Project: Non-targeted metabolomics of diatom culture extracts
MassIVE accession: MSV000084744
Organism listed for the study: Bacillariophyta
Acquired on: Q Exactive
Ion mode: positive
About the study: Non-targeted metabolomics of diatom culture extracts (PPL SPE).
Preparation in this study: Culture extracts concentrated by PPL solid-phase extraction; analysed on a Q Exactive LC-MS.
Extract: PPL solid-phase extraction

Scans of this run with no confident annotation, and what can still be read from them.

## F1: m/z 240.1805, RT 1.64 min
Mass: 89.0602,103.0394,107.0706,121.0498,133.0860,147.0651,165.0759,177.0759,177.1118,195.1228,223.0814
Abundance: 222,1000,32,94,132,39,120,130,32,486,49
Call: Likely formula C10H22O5 ([M+NH4]+, ion C10H26NO5+). (p = 0.81).
Fragment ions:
- 195.1228 C8H19O5+ loss of C2H7N
- 121.0498 C4H9O4+ loss of C6H17NO
- 103.0394 C4H7O3+ loss of C6H19NO2
- 89.0602 C4H9O2+ loss of C6H17NO3

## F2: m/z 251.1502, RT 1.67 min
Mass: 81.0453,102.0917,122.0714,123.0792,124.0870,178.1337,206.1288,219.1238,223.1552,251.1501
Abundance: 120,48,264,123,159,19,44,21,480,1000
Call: Likely formula C12H18N4O2 ([M+H]+, ion C12H19N4O2+). Class: Diazines. (p = 0.77).
Structure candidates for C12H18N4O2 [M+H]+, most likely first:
- CC(=CCCO)N(C=O)Cc1cnc(C)nc1N (0.30)
- CCC(=O)C(C)N(C=O)Cc1cnc(C)nc1N (in silico) (0.06)
- not listed (0.64)
Fragment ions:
- 251.1501 precursor
- 223.1552 C11H19N4O+ loss of CO
- 219.1238 C11H15N4O+ loss of CH4O
- 206.1288 C11H16N3O+ loss of CH3NO
- 124.0870 C6H10N3+ loss of C6H9NO2
- 122.0714 C6H8N3+ loss of C6H11NO2
- 102.0917 C5H12NO+ loss of C7H7N3O
- 81.0453 C4H5N2+ loss of C8H14N2O2

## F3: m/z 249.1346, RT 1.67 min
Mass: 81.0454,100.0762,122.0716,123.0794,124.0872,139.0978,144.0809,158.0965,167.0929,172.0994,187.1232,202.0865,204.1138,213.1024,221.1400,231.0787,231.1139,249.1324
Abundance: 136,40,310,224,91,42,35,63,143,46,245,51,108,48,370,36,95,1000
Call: Neutral losses: CO to 221.1400, CH3NO to 204.1138. Ranked ion formulas (unconfirmed): C12H17N4O2+ (score 0.78, explains 76%). The first would be C12H16N4O2 as [M+H]+. Assuming C12H17N4O2+: fragment formulas: 204.1138 C11H14N3O+, 167.0929 C7H11N4O+, 158.0965 C11H12N+, 144.0809 C10H10N+, 139.0978 C6H11N4+, 124.0872 C6H10N3+, 122.0716 C6H8N3+, 100.0762 C5H10NO+, 81.0454 C4H5N2+. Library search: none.

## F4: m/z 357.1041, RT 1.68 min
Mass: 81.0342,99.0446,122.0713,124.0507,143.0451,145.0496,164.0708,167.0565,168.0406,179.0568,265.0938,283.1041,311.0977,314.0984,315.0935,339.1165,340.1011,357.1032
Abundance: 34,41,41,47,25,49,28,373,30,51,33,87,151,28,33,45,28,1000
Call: Neutral losses: CH2O2 to 311.0977, C2H2O3 to 283.1041. Ranked ion formulas (unconfirmed): C13H17N4O8+ (score 0.79, explains 83%). The first would be C13H16N4O8 as [M+H]+. Assuming C13H17N4O8+: fragment formulas: 315.0935 C11H15N4O7+, 314.0984 C12H16N3O7+, 311.0977 C12H15N4O6+, 283.1041 C11H15N4O5+, 265.0938 C11H13N4O4+, 179.0568 C7H7N4O2+, 168.0406 C6H6N3O3+, 167.0565 C6H7N4O2+, 164.0708 C9H10NO2+, 145.0496 C6H9O4+, 143.0451 C5H7N2O3+, 124.0507 C5H6N3O+, 122.0713 C6H8N3+, 99.0446 C5H7O2+, 81.0342 C5H5O+. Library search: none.

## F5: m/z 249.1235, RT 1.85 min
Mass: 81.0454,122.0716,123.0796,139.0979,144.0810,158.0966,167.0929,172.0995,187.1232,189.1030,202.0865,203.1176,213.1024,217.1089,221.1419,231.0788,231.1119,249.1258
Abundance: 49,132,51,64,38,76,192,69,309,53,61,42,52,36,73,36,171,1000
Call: Neutral losses: H2O to 231.1119, 2 H2O to 213.1024, CH2O2 to 203.1176, C2H4O2 to 189.1030. By mass alone: 158.0966 C11H12N+, 144.0810 C10H10N+, 139.0979 C6H11N4+. No formula scored well. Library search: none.

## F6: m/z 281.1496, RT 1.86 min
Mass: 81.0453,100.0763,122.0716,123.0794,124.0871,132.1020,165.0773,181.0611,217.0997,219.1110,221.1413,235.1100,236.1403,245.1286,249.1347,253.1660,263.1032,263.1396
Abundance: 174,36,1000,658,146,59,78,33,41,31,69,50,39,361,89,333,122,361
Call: Neutral losses: H2O to 263.1396, 2 H2O to 245.1286. By mass alone: 132.1020 C6H14NO2+, 124.0871 C6H10N3+, 122.0716 C6H8N3+. No formula scored well. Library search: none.

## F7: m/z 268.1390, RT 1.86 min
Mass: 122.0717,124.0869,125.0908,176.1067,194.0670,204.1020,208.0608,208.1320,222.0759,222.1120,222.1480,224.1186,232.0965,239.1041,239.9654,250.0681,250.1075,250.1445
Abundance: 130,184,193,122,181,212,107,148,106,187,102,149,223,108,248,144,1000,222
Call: Tentative composition C10H22NO7+. The call may need more than this one scan.

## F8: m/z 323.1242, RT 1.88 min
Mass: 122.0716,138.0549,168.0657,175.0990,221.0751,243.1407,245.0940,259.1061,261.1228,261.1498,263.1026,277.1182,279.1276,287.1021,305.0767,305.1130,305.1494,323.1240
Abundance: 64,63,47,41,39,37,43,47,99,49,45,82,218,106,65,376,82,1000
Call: Ion formula C15H19N2O6+; adduct and structure open. A better scan would help confirm this. (p = 0.96).
Fragment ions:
- 323.1240 precursor
- 305.1130 C15H17N2O5+ loss of H2O
- 287.1021 C15H15N2O4+ loss of 2 H2O
- 277.1182 C14H17N2O4+ loss of CH2O2
- 263.1026 C13H15N2O4+ loss of C2H4O2
- 261.1228 C14H17N2O3+ loss of CH2O3
- 259.1061 C11H17NO6+•
- 175.0990 C11H13NO+•
- 168.0657 C8H10NO3+ loss of C7H9NO3
- 138.0549 C7H8NO2+ loss of C8H11NO4

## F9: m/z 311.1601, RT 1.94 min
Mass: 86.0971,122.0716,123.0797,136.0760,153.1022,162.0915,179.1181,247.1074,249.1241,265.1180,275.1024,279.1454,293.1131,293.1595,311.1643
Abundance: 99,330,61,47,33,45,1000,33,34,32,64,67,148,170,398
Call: Tentative composition C15H23N2O5+. The call may need more than this one scan. (p = 0.74).
Fragment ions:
- 179.1181 C10H15N2O+ loss of C5H8O4
- 162.0915 C10H12NO+ loss of C5H11NO4
- 136.0760 C8H10NO+ loss of C7H13NO4
- 86.0971 C5H12N+

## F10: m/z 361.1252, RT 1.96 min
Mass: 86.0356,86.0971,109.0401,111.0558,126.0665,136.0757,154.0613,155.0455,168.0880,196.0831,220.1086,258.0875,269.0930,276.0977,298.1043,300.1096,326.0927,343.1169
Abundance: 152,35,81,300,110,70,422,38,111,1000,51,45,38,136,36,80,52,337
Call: By mass alone: 168.0880 C6H10N5O+, 154.0613 C6H8N3O2+, 136.0757 C8H10NO+, 126.0665 C5H8N3O+, 111.0558 C5H7N2O+, 109.0401 C5H5N2O+. No formula scored well. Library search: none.

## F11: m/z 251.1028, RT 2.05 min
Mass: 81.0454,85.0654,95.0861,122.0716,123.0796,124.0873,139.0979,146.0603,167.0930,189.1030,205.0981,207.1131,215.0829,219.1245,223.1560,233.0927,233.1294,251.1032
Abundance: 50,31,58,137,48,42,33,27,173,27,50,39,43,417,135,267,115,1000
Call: Tentative composition C12H15N2O4+.

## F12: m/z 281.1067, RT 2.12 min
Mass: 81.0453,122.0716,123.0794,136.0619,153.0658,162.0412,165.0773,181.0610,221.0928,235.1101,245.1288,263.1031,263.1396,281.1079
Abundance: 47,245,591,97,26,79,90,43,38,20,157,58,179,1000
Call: Tentative composition C12H17N4O2S+. (p = 0.72).
Structure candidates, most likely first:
- Cc1ncc(Cn2c(C)c(CCO)sc2=O)c(N)n1 as [M+H]+ (0.37)
- Cc1ncc(C[n+]2csc(C(O)CO)c2C)c(N)n1 as [M]+ (0.09)
- not listed (0.54)
Fragment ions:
- 281.1079 precursor
- 165.0773 C7H9N4O+ loss of C5H8OS
- 153.0658 C7H9N2O2+ loss of C5H8N2S
- 122.0716 C6H8N3+ loss of C6H9NO2S
- 81.0453 C4H5N2+

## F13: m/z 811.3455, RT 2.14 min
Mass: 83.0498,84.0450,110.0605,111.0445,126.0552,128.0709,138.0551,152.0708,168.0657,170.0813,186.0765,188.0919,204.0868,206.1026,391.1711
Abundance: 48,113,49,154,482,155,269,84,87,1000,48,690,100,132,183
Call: By mass alone: 170.0813 C8H12NO3+, 168.0657 C8H10NO3+, 152.0708 C8H10NO2+, 138.0551 C7H8NO2+, 128.0709 C6H10NO2+, 126.0552 C6H8NO2+, 111.0445 C6H7O2+. No formula scored well. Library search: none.

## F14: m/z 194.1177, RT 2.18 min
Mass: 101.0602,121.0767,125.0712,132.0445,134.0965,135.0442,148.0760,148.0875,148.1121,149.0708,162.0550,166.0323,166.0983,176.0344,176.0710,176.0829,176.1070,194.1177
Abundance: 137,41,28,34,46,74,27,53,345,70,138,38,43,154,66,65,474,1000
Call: Likely formula C11H15NO2 ([M+H]+, ion C11H16NO2+). (p = 0.90).
Fragment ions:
- 194.1177 precursor
- 176.1070 C11H14NO+ loss of H2O
- 176.0829 C11H12O2+•
- 148.1121 C10H14N+ loss of CH2O2
- 148.0875 C10H12O+•
- 148.0760 C9H10NO+ loss of C2H6O
- 135.0442 C8H7O2+ loss of C3H9N
- 134.0965 C9H12N+ loss of C2H4O2
- 132.0445 C8H6NO+ loss of C3H10O
- 101.0602 C5H9O2+ loss of C6H7N

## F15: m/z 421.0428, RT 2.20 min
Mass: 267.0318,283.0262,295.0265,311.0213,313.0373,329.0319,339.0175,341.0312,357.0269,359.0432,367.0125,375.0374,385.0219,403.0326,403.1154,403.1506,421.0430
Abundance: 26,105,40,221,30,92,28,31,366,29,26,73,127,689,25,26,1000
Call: Reads as iron adduct ion (FeC14H21O11+). (p = 0.66)

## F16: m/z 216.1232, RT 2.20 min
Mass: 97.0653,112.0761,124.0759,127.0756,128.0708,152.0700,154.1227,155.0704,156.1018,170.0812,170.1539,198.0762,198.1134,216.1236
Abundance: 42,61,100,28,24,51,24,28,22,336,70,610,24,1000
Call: Ion formula C10H18NO4+; adduct and structure open.

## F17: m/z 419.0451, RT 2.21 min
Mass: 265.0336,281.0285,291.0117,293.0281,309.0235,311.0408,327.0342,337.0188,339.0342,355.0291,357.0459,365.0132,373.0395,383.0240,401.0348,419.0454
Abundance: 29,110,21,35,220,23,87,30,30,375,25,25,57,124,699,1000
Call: Neutral losses: H2O to 401.0348, 2 H2O to 383.0240, CH2O2 + H2O to 355.0291. Ranked ion formulas (unconfirmed): C19H17O7P2+ (score 0.82, explains 89%); C15H20BrN2O7+ (score 0.15, explains 86%). Assuming C19H17O7P2+: fragment formulas: 401.0348 C19H15O6P2+, 383.0240 C19H13O5P2+, 373.0395 C18H15O5P2+, 355.0291 C18H13O4P2+, 339.0342 C18H13O3P2+, 337.0188 C18H11O3P2+, 327.0342 C17H13O3P2+. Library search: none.

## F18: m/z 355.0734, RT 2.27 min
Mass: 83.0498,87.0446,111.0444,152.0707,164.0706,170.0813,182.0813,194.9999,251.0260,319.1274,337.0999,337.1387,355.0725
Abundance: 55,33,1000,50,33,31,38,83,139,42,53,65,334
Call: By mass alone: 111.0444 C6H7O2+. Ranked ion formulas (unconfirmed): C9H15N4O11+ (score 0.25, explains 55%). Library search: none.

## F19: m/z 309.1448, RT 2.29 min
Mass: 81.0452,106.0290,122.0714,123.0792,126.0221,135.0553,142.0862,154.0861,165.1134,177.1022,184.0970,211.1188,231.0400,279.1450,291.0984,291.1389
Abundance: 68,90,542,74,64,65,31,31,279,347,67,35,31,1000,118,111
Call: Ion formula C15H21N2O5+; adduct and structure open. A better scan would help confirm this.

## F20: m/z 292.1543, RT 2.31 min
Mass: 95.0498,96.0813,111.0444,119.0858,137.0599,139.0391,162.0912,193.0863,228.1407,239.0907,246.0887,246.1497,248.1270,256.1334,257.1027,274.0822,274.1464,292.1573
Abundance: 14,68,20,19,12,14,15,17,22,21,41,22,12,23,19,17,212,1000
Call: Neutral losses: 2 H2O to 256.1334, CH2O2 to 246.1497. By mass alone: 139.0391 C7H7O3+, 137.0599 C8H9O2+, 119.0858 C9H11+, 111.0444 C6H7O2+. No formula scored well. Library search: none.

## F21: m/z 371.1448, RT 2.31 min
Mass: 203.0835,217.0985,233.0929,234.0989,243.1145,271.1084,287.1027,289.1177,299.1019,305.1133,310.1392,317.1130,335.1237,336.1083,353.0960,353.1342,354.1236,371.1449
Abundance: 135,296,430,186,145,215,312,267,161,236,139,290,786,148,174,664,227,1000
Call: Tentative composition C16H23N2O8+. (p = 0.82).
Fragment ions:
- 371.1449 precursor
- 353.1342 C16H21N2O7+ loss of H2O
- 336.1083 C16H18NO7+ loss of H2O + NH3
- 335.1237 C16H19N2O6+ loss of 2 H2O
- 317.1130 C16H17N2O5+ loss of 3 H2O
- 305.1133 C15H17N2O5+ loss of CH6O3
- 299.1019 C16H15N2O4+ loss of H8O4
- 289.1177 C15H17N2O4+ loss of CH6O4
- 287.1027 C15H15N2O4+ loss of CH8O4
- 271.1084 C15H15N2O3+ loss of CH8O5
- 233.0929 C12H13N2O3+ loss of C4H10O5

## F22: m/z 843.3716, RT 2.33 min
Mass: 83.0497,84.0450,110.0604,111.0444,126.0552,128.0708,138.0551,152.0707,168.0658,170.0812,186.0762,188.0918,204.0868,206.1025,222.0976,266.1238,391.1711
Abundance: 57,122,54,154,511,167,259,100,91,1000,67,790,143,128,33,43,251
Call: By mass alone: 170.0812 C8H12NO3+, 168.0658 C8H10NO3+, 152.0707 C8H10NO2+, 138.0551 C7H8NO2+, 128.0708 C6H10NO2+, 126.0552 C6H8NO2+, 111.0444 C6H7O2+, 110.0604 C6H8NO+. No formula scored well. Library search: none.

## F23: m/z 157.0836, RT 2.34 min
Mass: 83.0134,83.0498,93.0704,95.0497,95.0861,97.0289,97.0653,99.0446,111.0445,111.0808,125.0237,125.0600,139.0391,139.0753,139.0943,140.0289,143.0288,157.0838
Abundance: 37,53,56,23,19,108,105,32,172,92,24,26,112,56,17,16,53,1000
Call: By mass alone: 111.0445 C6H7O2+. No formula scored well. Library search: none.

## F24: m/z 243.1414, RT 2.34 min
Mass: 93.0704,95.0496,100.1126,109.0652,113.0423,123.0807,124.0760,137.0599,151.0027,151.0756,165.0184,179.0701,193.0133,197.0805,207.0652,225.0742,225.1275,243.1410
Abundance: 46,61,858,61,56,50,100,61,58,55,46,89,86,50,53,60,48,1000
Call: By mass alone: 109.0652 C7H9O+, 95.0496 C6H7O+. No formula scored well. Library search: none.

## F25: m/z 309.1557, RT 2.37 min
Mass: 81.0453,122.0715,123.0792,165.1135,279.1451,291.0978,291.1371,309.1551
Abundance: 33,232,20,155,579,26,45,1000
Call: Tentative composition C14H21N4O4+. (p = 0.85).
Fragment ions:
- 309.1551 precursor
- 279.1451 C13H19N4O3+ loss of CH2O
- 165.1135 C8H13N4+ loss of C6H8O4
- 122.0715 C6H8N3+ loss of C8H13NO4
- 81.0453 C4H5N2+
